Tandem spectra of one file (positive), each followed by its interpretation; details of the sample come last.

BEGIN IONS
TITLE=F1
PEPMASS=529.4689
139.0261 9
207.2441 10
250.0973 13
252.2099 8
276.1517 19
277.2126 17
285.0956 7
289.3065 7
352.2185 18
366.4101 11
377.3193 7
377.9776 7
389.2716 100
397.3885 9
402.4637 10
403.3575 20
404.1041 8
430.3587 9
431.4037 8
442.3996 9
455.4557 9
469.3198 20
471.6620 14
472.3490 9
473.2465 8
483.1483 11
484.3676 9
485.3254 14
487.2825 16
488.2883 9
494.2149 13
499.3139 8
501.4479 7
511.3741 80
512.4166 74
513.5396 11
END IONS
Ion formula probably C32H62N2NaO2+. This ion alone may not settle the call. Retention 19.5 min.

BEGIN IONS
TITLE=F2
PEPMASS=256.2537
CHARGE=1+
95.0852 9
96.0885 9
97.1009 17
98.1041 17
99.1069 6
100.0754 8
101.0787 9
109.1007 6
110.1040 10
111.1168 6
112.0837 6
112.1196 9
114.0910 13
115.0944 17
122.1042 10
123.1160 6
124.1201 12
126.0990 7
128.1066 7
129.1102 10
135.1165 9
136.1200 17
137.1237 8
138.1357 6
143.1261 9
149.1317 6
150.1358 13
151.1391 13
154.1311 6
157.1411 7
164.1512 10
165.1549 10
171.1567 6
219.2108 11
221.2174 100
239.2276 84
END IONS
Mass differences fit NH3 to 239.2276, H2O + NH3 to 221.2174. Retention 19.5 min.

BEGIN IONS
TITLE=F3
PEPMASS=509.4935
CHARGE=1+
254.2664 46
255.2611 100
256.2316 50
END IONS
Ion formula probably C32H63N2O2+. The selected precursor is its M+2 isotope peak. Retention 19.5 min.

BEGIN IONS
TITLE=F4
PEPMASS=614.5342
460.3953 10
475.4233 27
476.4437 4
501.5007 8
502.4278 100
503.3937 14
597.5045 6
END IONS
Ion formula probably C36H72NO6+. A better scan would help confirm this. Retention 19.6 min.

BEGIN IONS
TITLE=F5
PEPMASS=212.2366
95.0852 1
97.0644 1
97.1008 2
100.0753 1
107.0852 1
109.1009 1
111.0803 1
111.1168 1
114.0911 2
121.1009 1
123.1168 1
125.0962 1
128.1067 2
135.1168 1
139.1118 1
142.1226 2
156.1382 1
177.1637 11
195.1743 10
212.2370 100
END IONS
Small ions: 111.1168 C8H15+, 97.1008 C7H13+. Retention 19.6 min.

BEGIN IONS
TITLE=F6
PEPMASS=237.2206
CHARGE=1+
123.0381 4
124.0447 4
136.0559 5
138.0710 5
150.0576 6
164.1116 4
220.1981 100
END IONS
The ion is C16H29O+. A better scan would help confirm this. Much of the strong signal is not assigned to this ion. Retention 19.9 min.

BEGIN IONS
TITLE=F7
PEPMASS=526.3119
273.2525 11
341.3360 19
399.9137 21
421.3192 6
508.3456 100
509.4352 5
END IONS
Ion formula probably C24H49NO9P+. A better scan would help confirm this. Much of the strong signal is not assigned to this ion. Retention 19.9 min.

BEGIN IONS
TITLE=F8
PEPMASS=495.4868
219.2106 9 C16H27+
237.2216 9 C16H29O+
241.9441 11
242.2476 100 C15H32NO+
242.9448 4
254.2475 45 C16H32NO+
267.1626 25
285.1737 11
439.2004 6
END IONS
Ion formula probably C31H63N2O2+. A better scan would help confirm this. Estimated probability 0.79. Retention 19.9 min.
Possible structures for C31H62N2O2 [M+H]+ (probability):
  N-[(pentadecanoylamino)methyl]pentadecanamide, CCCCCCCCCCCCCCC(=O)NCNC(=O)CCCCCCCCCCCCCC 17%
  none of these 83%

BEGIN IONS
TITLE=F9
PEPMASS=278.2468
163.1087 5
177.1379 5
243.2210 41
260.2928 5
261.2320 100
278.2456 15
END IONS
The ion is C18H32NO+. A better scan would help confirm this. Much of the strong signal is not assigned to this ion. Retention 20.0 min.

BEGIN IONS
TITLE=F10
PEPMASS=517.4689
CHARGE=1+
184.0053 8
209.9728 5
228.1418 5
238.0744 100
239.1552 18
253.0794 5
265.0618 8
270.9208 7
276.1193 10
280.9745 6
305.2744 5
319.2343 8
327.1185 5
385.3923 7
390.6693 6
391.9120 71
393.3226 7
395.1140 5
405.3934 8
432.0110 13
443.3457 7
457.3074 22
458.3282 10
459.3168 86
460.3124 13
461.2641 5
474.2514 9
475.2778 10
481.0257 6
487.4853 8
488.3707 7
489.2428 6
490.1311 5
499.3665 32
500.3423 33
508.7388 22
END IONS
Ion formula probably C31H62N2NaO2+. This ion alone may not settle the call. Retention 20.0 min.

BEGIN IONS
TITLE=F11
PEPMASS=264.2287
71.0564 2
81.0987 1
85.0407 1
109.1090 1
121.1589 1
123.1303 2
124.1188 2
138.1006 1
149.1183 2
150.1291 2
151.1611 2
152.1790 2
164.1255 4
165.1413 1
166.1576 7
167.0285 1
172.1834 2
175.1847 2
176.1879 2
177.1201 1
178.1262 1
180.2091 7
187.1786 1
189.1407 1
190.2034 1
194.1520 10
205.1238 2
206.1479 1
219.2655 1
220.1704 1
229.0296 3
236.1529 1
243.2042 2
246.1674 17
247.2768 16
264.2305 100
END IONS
Ion formula probably C15H31NNaO+. This ion alone may not settle the call. Retention 20.0 min.

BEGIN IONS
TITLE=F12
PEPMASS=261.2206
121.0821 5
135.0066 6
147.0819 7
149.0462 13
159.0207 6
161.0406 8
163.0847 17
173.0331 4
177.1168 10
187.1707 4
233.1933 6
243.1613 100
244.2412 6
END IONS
The ion is C18H29O+. A better scan would help confirm this. Much of the strong signal is not assigned to this ion. Retention 20.1 min.

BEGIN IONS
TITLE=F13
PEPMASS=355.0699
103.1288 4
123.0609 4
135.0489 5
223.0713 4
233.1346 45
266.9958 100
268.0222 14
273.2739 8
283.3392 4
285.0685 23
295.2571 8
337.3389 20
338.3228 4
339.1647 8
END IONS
Likely siloxane background ion. A better scan would help confirm this. Estimated probability 0.93. Retention 20.2 min.

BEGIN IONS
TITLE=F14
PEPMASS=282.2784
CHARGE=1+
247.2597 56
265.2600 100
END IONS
The ion is C18H36NO+. A better scan would help confirm this. Much of the strong signal is not assigned to this ion. Retention 20.3 min.

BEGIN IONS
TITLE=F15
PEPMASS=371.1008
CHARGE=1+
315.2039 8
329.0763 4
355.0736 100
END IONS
Likely siloxane background ion. A better scan would help confirm this. Estimated probability 0.93. Retention 20.3 min.

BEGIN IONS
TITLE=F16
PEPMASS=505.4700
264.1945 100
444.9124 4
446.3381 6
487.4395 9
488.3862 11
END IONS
Ion formula probably C30H62N2NaO2+. This ion alone may not settle the call. Retention 20.4 min.

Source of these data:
Source: Homo sapiens
Acquired on: LTQ Orbitrap Velos
Material: Calu-3 2B4 cells
Time: 3 hours
Method: lipidomics, positive mode
Treatment: MERS-CoV delta4b mutant infection
Project: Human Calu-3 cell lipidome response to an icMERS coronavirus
